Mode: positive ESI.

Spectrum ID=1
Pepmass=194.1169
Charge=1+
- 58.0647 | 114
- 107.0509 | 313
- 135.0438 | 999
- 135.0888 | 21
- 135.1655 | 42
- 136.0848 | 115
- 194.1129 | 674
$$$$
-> Precursor loses C3H9N to 135.0438. Fragments with one fitting formula: 58.0647 C3H8N+. Formula: undetermined. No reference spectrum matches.

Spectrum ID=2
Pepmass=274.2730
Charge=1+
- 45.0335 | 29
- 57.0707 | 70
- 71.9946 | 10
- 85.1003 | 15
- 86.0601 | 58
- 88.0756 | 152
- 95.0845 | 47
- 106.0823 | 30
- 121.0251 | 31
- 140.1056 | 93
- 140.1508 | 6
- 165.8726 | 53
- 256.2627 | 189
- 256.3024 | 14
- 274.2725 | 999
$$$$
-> The ion is C16H36NO2+. Estimated probability 0.99.
Fragment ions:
- 45.0335 C2H5O+
- 57.0707 C4H9+
- 85.1003 C6H13+
- 86.0601 C4H8NO+
- 88.0756 C4H10NO+
- 95.0845 C7H11+
- 256.2627 C16H34NO+ (H2O lost)
- 274.2725 C16H36NO2+ precursor
Structure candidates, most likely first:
- Palmitic acid, CCCCCCCCCCCCCCCC(=O)O as [M+NH4]+, p=30%
- Lauryldiethanolamine, CCCCCCCCCCCCN(CCO)CCO as [M+H]+, p=21%
- Methyl pentadecanoate, CCCCCCCCCCCCCCC(=O)OC as [M+NH4]+, p=4%
- none of these, p=45%

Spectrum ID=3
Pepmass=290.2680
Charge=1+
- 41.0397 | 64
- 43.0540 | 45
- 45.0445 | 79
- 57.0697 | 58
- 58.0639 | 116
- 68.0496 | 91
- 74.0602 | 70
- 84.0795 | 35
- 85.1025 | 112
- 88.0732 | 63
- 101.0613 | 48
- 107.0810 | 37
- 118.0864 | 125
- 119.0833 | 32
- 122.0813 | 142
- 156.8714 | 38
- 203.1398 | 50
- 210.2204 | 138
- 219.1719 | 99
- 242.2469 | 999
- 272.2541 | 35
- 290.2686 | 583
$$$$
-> Likely formula C16H35NO3 ([M+H]+, ion C16H36NO3+). Estimated probability 0.86.
Fragment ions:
- 43.0540 C3H7+
- 57.0697 C4H9+
- 68.0496 C4H6N+
- 74.0602 C3H8NO+
- 118.0864 C5H12NO2+
- 122.0813 C4H12NO3+
- 210.2204 C14H28N+ (C2H8O3 lost)
- 242.2469 C15H32NO+ (CH4O2 lost)
- 290.2686 C16H36NO3+ precursor

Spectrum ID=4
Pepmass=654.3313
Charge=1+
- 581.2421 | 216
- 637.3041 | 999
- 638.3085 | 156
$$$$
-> Best ion formula, uncertain: C33H54NO8P2+. This spectrum alone may not be enough to confirm it. Estimated probability 0.54.
Fragment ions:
- 581.2421 C29H43O8P2+ (C4H11N lost)
- 637.3041 C33H51O8P2+ (NH3 lost)
Structure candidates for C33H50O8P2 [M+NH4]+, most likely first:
- CC(C)(C)c1ccc(OP2(=O)OCC3(CO2)COP(=O)(Oc2ccc(C(C)(C)C)cc2C(C)(C)C)OC3)c(C(C)(C)C)c1, p=25%
- none of these, p=75%

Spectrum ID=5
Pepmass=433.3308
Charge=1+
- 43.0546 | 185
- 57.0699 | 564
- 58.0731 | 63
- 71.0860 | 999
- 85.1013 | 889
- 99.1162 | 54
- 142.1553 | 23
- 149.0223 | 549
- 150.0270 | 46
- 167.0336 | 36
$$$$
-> Likely formula C27H44O4 ([M+H]+, ion C27H45O4+). Likely class: Benzene and substituted derivatives. Estimated probability 0.91.
Fragment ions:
- 43.0546 C3H7+
- 57.0699 C4H9+
- 71.0860 C5H11+
- 85.1013 C6H13+
- 99.1162 C7H15+
- 149.0223 C8H5O3+
Structure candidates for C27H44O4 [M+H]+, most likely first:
- CC(C)CCCCCCCOC(=O)c1ccccc1C(=O)OCCCCCCC(C)C, p=14%
- 2-O-decyl 1-O-nonyl benzene-1,2-dicarboxylate, CCCCCCCCCCOC(=O)c1ccccc1C(=O)OCCCCCCCCC, p=9%
- none of these, p=77%

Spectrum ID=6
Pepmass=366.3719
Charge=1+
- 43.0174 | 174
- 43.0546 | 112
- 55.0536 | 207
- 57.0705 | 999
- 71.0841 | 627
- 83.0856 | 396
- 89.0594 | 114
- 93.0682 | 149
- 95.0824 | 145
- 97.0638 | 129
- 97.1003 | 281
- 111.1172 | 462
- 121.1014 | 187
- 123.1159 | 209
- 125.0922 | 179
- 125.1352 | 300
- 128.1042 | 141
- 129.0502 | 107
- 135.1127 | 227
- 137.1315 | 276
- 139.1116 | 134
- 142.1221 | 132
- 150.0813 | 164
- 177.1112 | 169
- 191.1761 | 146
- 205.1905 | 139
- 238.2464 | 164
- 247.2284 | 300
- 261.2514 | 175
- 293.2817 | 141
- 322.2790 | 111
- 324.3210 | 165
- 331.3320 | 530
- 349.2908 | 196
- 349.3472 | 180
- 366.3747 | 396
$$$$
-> A weak lead: FA 24:1 amide, C24H47NO, [M+H]+.

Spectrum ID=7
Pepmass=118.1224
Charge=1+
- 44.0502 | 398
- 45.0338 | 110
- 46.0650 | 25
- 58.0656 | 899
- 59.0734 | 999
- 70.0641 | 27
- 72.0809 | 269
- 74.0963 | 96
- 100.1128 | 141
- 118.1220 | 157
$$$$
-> [M+H]+ of C6H15NO, probably N,N-Diethylethanolamine, CCN(CC)CCO. Likely class: Organonitrogen compounds. Estimated probability 0.80.
Fragment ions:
- 44.0502 C2H6N+ (C4H10O lost)
- 45.0338 C2H5O+ (C4H11N lost)
- 58.0656 C3H8N+ (C3H8O lost)
- 72.0809 C4H10N+ (C2H6O lost)
- 74.0963 C4H12N+ (C2H4O lost)
- 100.1128 C6H14N+ (H2O lost)
- 118.1220 C6H16NO+ precursor
Structure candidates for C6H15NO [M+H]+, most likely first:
- N,N-Diethylethanolamine, CCN(CC)CCO, p=80%
- none of these, p=20%

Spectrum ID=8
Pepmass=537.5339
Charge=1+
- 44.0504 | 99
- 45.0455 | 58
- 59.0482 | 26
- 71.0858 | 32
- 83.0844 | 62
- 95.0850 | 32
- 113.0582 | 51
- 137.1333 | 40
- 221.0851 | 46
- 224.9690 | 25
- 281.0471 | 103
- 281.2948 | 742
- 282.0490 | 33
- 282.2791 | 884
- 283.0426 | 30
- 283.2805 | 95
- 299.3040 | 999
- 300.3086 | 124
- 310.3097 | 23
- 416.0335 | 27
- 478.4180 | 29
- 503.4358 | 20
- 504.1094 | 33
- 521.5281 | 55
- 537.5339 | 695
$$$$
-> [M+H]+ of C34H68N2O2; a weak lead is N-[2-(hexadecanoylamino)ethyl]hexadecanamide, CCCCCCCCCCCCCCCC(=O)NCCNC(=O)CCCCCCCCCCCCCCC or something close to it. Likely class: Fatty Acyls. Estimated probability 0.66.
Fragment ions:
- 44.0504 C2H6N+
- 137.1333 C10H17+
- 281.2948 C18H37N2+
- 282.2791 C18H36NO+
- 299.3040 C18H39N2O+
- 537.5339 C34H69N2O2+ precursor
Structure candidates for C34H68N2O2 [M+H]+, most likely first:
- N-[2-(hexadecanoylamino)ethyl]hexadecanamide, CCCCCCCCCCCCCCCC(=O)NCCNC(=O)CCCCCCCCCCCCCCC, p=66%
- none of these, p=34%

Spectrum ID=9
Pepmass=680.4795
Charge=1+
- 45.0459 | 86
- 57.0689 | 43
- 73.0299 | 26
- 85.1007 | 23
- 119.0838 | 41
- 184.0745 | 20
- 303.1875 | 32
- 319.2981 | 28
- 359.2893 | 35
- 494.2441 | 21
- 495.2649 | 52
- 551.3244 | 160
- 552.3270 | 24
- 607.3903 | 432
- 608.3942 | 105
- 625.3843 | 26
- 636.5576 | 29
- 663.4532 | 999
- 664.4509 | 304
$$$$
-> Best ion formula, uncertain: C42H67NO4P+. This spectrum alone may not be enough to confirm it. Estimated probability 0.55.
Fragment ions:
- 57.0689 C4H9+
- 495.2649 C30H40O4P+
- 551.3244 C34H48O4P+
- 607.3903 C38H56O4P+ (C4H11N lost)
- 663.4532 C42H64O4P+ (NH3 lost)
- 664.4509 C41H63NO4P+ (CH4 lost)

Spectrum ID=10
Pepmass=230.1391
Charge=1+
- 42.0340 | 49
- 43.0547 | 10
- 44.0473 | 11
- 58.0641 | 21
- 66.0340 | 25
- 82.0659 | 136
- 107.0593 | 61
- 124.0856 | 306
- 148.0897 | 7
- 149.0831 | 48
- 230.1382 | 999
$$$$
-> The ion is C12H16N5+.

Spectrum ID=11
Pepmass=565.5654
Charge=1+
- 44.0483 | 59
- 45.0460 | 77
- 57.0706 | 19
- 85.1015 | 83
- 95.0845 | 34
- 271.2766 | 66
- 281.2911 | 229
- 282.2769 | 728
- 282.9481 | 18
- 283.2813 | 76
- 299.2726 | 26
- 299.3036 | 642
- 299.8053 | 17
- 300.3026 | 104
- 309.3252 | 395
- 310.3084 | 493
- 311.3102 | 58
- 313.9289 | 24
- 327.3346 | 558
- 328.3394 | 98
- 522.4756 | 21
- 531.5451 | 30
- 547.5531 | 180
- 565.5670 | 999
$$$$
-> The ion is C36H73N2O2+. Estimated probability 1.00.
Fragment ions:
- 85.1015 C6H13+
- 95.0845 C7H11+
- 299.3036 C18H39N2O+
- 309.3252 C20H41N2+
- 310.3084 C20H40NO+
- 327.3346 C20H43N2O+
- 547.5531 C36H71N2O+ (H2O lost)
- 565.5670 C36H73N2O2+ precursor

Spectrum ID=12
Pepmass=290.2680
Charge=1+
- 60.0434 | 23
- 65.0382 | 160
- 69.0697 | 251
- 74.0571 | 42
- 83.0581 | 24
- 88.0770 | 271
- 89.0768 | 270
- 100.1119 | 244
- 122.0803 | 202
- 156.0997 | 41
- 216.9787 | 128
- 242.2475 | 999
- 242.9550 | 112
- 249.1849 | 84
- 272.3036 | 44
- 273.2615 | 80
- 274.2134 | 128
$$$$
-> Tentative formulas, best first: C16H36NO3+ (score 0.50, explains 47%). Under C16H36NO3+: fragment formulas: 242.2475 C15H32NO+, 122.0803 C4H12NO3+, 100.1119 C6H14N+, 69.0697 C5H9+, 65.0382 C5H5+. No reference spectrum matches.

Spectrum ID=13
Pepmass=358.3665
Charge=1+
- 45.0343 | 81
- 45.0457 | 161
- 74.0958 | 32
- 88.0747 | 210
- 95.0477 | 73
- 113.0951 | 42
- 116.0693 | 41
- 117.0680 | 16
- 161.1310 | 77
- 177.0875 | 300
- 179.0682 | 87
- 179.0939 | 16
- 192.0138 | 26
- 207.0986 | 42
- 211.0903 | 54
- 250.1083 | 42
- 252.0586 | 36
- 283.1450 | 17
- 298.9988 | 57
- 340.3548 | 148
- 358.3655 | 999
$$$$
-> Precursor loses H2O to 340.3548. Fragments with one fitting formula: 88.0747 C4H10NO+, 74.0958 C4H12N+, 45.0343 C2H5O+. Formula: undetermined. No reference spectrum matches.

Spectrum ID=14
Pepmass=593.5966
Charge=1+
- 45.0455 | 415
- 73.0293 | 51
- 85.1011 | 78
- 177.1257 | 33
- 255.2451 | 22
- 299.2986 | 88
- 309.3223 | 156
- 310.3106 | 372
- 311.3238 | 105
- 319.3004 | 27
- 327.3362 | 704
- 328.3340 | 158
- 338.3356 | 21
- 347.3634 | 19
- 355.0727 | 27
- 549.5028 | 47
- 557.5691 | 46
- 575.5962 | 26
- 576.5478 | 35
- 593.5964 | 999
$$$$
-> Best ion formula, uncertain: C38H77N2O2+. This spectrum alone may not be enough to confirm it. Estimated probability 0.53.
Fragment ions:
- 73.0293 C3H5O2+
- 85.1011 C6H13+
- 310.3106 C20H40NO+
- 327.3362 C20H43N2O+
- 593.5964 C38H77N2O2+ precursor
Structure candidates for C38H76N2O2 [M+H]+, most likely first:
- CCCCCCCCCCCCCCCCCC(=O)NCCNC(=O)CCCCCCCCCCCCCCCCC, p=32%
- none of these, p=68%

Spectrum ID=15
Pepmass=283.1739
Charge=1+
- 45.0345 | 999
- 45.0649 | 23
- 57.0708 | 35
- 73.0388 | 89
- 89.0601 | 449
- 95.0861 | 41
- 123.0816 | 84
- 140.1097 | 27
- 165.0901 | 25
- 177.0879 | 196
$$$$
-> Best ion formula, uncertain: C12H27O7+. This spectrum alone may not be enough to confirm it.

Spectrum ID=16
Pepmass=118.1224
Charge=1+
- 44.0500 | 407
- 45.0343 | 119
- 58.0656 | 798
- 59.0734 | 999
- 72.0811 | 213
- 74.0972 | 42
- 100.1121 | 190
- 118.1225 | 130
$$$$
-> [M+H]+ of C6H15NO, probably N,N-Diethylethanolamine, CCN(CC)CCO. Likely class: Organonitrogen compounds. Estimated probability 0.80.
Fragment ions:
- 44.0500 C2H6N+ (C4H10O lost)
- 45.0343 C2H5O+ (C4H11N lost)
- 58.0656 C3H8N+ (C3H8O lost)
- 72.0811 C4H10N+ (C2H6O lost)
- 74.0972 C4H12N+ (C2H4O lost)
- 100.1121 C6H14N+ (H2O lost)
- 118.1225 C6H16NO+ precursor
Structure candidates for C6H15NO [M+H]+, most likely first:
- N,N-Diethylethanolamine, CCN(CC)CCO, p=80%
- none of these, p=20%

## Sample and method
Species: Homo sapiens
MS platform: 6545 Q-TOF LC/MS
Project: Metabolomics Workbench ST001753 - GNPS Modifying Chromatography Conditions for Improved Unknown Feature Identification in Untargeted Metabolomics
Keywords: GNPS
